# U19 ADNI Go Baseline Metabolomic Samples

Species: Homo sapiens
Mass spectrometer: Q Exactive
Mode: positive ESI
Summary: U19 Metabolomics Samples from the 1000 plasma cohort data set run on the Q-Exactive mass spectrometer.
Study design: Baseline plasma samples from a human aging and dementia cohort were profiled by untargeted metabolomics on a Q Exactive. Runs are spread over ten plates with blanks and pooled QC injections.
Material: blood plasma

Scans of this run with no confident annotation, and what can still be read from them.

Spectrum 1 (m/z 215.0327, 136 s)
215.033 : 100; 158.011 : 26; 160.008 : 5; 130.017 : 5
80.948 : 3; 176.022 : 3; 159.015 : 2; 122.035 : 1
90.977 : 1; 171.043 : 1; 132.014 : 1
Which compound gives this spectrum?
Tentatively 8-chlorotheophylline, Cn1c(=O)c2[nH]c(Cl)nc2n(C)c1=O (C7H7ClN4O2, [M+H]+). Class: Imidazopyrimidines. Confidence 0.70.
Possible structures for C7H7ClN4O2 [M+H]+ (probability): 70% 8-chlorotheophylline, Cn1c(=O)c2[nH]c(Cl)nc2n(C)c1=O; 8% 7-chloro-1,3-dimethylpurine-2,6-dione, Cn1c(=O)c2c(ncn2Cl)n(C)c1=O; 22% other
Annotated peaks: 122.035 = C5H4N3O+; 130.017 = C4H5ClN3+; 158.011 = C5H5ClN3O+; 176.022 = C5H7ClN3O2+; 215.033 = precursor

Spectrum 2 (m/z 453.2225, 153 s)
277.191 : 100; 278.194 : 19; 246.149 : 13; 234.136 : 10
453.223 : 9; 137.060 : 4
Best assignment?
Likely formula C22H32N2O8 ([M+H]+, ion C22H33N2O8+). Confidence 0.79.
Possible structures for C22H32N2O8 [M+H]+ (probability): 14% CNCCCC(C#N)(c1ccc(OC2OC(C(=O)O)C(O)C(O)C2O)c(OC)c1)C(C)C (in silico); 3% CNCCCC(C#N)(c1ccc(OC)c(OC2OC(C(=O)O)C(O)C(O)C2O)c1)C(C)C (in silico); 83% other
Annotated peaks: 234.136 = C13H18N2O2+•; 246.149 = C15H20NO2+; 277.191 = C16H25N2O2+; 453.223 = precursor

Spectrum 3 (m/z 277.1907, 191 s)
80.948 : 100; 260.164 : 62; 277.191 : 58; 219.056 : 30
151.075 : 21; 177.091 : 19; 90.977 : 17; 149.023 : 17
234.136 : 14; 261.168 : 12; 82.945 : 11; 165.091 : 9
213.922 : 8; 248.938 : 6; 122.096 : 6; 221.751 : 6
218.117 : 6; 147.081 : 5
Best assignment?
Tentative composition C16H25N2O2+. Another ion of the same compound would help confirm this. Much of the strong signal is not assigned to this ion.

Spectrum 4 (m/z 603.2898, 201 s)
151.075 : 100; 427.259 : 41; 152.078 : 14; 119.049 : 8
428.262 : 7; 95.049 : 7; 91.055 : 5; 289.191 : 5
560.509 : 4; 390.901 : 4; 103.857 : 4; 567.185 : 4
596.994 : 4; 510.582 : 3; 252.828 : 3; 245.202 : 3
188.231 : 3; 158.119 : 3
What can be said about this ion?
Losses from the precursor: C6H8O6 to 427.259. Low-mass fragments fit 95.049 C6H7O+. Formula candidates: C31H43N2O10+ (score 0.13, explains 56%). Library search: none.
